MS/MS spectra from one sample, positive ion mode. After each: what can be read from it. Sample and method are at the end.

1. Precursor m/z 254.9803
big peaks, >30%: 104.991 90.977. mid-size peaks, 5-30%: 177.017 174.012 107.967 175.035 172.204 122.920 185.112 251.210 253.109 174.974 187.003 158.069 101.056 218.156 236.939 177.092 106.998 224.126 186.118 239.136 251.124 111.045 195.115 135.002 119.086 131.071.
Unassigned. Eluted at 12.1 min.

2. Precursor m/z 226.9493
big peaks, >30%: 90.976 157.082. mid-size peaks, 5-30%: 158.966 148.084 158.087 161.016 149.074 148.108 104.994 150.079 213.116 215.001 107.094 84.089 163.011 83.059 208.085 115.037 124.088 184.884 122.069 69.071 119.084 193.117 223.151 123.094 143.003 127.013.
No confident match or formula. Eluted at 11.4 min.

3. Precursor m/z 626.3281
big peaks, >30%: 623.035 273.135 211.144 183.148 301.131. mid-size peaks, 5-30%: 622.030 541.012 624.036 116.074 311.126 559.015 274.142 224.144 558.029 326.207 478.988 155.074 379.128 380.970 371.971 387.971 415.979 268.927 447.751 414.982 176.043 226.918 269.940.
Likely formula C31H43N7O7 ([M+H]+, ion C31H44N7O7+). Some main peaks are unassigned, so the spectrum may be mixed. Eluted at 4.4 min.

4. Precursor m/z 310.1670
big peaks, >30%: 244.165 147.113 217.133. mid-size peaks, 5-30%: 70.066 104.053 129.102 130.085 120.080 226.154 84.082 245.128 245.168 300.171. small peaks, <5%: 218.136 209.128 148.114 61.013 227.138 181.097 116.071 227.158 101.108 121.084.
Small ions: 120.080 C8H10N+, 84.082 C5H10N+. Eluted at 2.3 min.

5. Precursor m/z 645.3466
big peaks, >30%: 645.347 [precursor] 353.231 315.105 [C12H20NaO8+]. mid-size peaks, 5-30%: 499.293 [C26H43O9+] 475.217 333.117 329.154 [C23H21O2+] 337.105 354.235 143.112 503.243 316.109 368.893 500.288 183.098 169.047 [C6H10NaO4+]. small peaks, <5%: 263.975 473.044 314.282 450.988 264.054 166.924 355.245 [C18H36NaO5+] 367.005 168.040 333.145 446.716 453.211 [C21H34NaO9+].
Likely formula C30H54O13 ([M+Na]+, ion C30H54NaO13+). Estimated probability 0.76. Eluted at 5.5 min.
Structure candidates for C30H54O13 [M+Na]+, most likely first: 0.39 CCCCCCCC(CC(=O)O)OC(=O)CC(CCCCC)OC1OC(C)C(O)C(O)C1OC1OC(C)C(O)C(O)C1O; 0.05 CCCCCCCC(CC(=O)OC(CCCCC)CC(=O)O)OC1OC(C)C(O)C(O)C1OC1OC(C)C(O)C(O)C1O; 0.56 other

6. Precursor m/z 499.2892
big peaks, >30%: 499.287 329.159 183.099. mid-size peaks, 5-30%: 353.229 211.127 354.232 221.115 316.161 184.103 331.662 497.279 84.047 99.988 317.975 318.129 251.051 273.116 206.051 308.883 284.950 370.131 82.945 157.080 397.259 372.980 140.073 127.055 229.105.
Small ions: 127.055 C10H7+. Eluted at 5.8 min.

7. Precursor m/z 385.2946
big peaks, >30%: 137.133 [C10H17+] 135.117 [C10H15+] 153.128 [C10H17O+] 161.132 [C12H17+] 95.085 [C7H11+] 179.145 171.137 [C10H19O2+] 93.072. mid-size peaks, 5-30%: 324.324 107.085 [C8H11+] 81.072 162.135 133.101 [C10H13+] 119.088 109.066 97.067 136.120 154.133 225.044 121.091 123.078 237.936 163.149 111.122 269.030 382.406 129.132 67.054 [C5H7+].
Tentative composition C22H41O5+. Estimated probability 0.72. Eluted at 6.9 min.

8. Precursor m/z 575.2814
big peaks, >30%: 428.214 [C18H30N5O7+] 217.133 [C13H17N2O+] 331.161 [C13H23N4O6+] 120.081 [C8H10N+] 245.127 [C14H17N2O2+] 575.283 [precursor] 226.118. mid-size peaks, 5-30%: 70.067 429.216 217.081 126.055 [C6H8NO2+] 234.108 [C8H16N3O5+] 218.137 332.165 323.174 175.089 470.238 246.130 198.123 127.086 [C6H11N2O+] 314.135 [C13H20N3O6+] 216.099 203.086 [C16H11+] 313.150 [C13H21N4O5+]. small peaks, <5%: 71.071 115.088 430.216 230.117 [C14H16NO2+].
Likely NC(=O)CCC(NC(=O)C1CCCN1C(=O)C1CCCN1C(=O)C(N)Cc1ccccc1)C(=O)NC(CO)C(=O)O or a close isomer (C27H38N6O8, [M+H]+). Estimated probability 0.75. Eluted at 2.3 min.
Structure candidates for C27H38N6O8 [M+H]+, most likely first: 0.75 NC(=O)CCC(NC(=O)C1CCCN1C(=O)C1CCCN1C(=O)C(N)Cc1ccccc1)C(=O)NC(CO)C(=O)O; 0.25 other

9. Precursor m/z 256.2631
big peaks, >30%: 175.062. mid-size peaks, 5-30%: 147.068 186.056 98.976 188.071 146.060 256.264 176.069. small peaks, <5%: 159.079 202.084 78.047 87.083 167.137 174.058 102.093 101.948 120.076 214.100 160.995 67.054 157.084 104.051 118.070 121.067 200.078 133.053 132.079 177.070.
Tentative composition C16H34NO+. The call may need more than this one scan. Some main peaks are unassigned, so the spectrum may be mixed. Eluted at 7.5 min.

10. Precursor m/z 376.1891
big peaks, >30%: 312.192 [C15H26N3O4+] 229.154 [C11H21N2O3+] 136.077 125.071 [C6H9N2O+] 155.082 [C7H11N2O2+] 70.067 153.103 181.099. mid-size peaks, 5-30%: 313.200 [C15H27N3O4+•] 86.096 [C5H12N+] 267.132 [C13H19N2O4+] 218.082 294.180 [C15H24N3O3+] 163.087 [C9H11N2O+] 239.138 [C12H19N2O3+] 183.076 [C8H11N2O3+] 137.082 116.075 121.031 [C4H9O2S+] 358.179 [C16H28N3O4S+] 221.127 [C12H17N2O2+] 233.129 [C13H17N2O2+] 102.054 [C4H8NO2+] 148.043 [C5H10NO2S+] 160.947 156.076 [C6H10N3O2+] 277.091 130.066.
Tentative composition C16H30N3O5S+. Estimated probability 0.59. Eluted at 1.6 min.

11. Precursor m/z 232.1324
big peaks, >30%: 159.068 [C10H9NO+•] 186.092 [C12H12NO+]. mid-size peaks, 5-30%: 172.076 [C11H10NO+] 158.060 [C10H8NO+] 232.132 [precursor] 160.073 144.045 [C9H6NO+] 162.055 [C9H8NO2+] 130.066 [C9H8N+] 173.080. small peaks, <5%: 175.065 117.054 187.094 145.052 146.062 188.095 130.028 159.091 120.054 116.052 195.116 97.083 97.993 183.098.
Tentatively 1-hydroxy-2-pentylquinolin-4-one, CCCCCc1cc(=O)c2ccccc2n1O (C14H17NO2, [M+H]+). Class: Quinolines and derivatives. Estimated probability 0.57. Eluted at 3.9 min.
Structure candidates for C14H17NO2 [M+H]+, most likely first: 0.57 1-hydroxy-2-pentylquinolin-4-one, CCCCCc1cc(=O)c2ccccc2n1O; 0.43 other

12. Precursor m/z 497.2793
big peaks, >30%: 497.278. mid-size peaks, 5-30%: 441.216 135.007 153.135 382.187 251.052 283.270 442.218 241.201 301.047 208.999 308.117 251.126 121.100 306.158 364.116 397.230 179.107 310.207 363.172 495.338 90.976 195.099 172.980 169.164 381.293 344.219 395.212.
Tentative composition C28H43NaO4P+. This ion alone may not settle the call. Eluted at 8.5 min.

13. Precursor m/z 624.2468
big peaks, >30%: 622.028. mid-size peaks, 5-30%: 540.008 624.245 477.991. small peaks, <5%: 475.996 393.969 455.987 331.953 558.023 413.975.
The ion is C29H39N5NaO7S+. This ion alone may not settle the call. Some main peaks are unassigned, so the spectrum may be mixed. Eluted at 3.3 min.

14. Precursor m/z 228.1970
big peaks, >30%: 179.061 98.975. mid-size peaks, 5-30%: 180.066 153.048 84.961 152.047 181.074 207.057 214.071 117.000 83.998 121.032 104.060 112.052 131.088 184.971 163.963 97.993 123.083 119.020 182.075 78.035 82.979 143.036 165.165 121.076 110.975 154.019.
Tentative composition C13H26NO2+. A better scan would help confirm this. Some main peaks are unassigned, so the spectrum may be mixed. Eluted at 4.5 min.

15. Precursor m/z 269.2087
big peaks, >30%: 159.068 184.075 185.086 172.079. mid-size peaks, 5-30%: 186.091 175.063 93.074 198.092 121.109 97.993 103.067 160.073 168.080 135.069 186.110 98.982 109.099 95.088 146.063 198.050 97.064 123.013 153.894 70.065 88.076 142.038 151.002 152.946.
No annotation. Eluted at 5.9 min.

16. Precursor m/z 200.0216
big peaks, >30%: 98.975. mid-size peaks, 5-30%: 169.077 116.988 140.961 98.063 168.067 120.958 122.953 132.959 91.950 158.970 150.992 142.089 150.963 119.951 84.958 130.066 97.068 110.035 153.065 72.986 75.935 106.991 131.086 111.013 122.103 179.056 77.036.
Small ions: 110.035 C4H4N3O+. Eluted at 3.9 min.

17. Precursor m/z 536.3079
big peaks, >30%: 326.206 [C16H28N3O4+] 229.154 [C11H21N2O3+]. mid-size peaks, 5-30%: 230.157 116.070 [C5H10NO2+] 327.214 [C13H31N2O7+] 86.096 [C5H12N+] 308.158 120.083 126.056 [C6H8NO2+] 70.067 312.936 183.114 [C9H15N2O2+] 309.162 195.115 215.138 245.131 121.084 315.148. small peaks, <5%: 421.703 318.191 434.158 125.042 409.176 458.704 141.104 356.014 448.048 224.897.
Tentative composition C26H42N5O7+. Estimated probability 0.66. Eluted at 3.3 min.

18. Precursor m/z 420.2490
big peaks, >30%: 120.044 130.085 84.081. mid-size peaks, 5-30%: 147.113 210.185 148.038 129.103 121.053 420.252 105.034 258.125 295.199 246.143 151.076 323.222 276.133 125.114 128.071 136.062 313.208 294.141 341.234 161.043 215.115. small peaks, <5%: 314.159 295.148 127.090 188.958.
Small ions: 147.113 C6H15N2O2+, 128.071 C6H10NO2+, 84.081 C5H10N+. Eluted at 4.0 min.

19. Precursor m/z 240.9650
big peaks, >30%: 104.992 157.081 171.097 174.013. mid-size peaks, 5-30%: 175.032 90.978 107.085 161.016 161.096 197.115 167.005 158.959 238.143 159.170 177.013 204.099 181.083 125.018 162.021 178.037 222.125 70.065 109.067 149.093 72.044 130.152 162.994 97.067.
Unassigned. Eluted at 11.2 min.

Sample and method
Species: Pseudomonas aeruginosa
Acquired on: maXis
Sample metadata: method: Bruker maXis LC-MS/MS; strain: PA14
Dataset: MIMB Feature Based Molecular Networking for Metabolite Annotation Sample Data
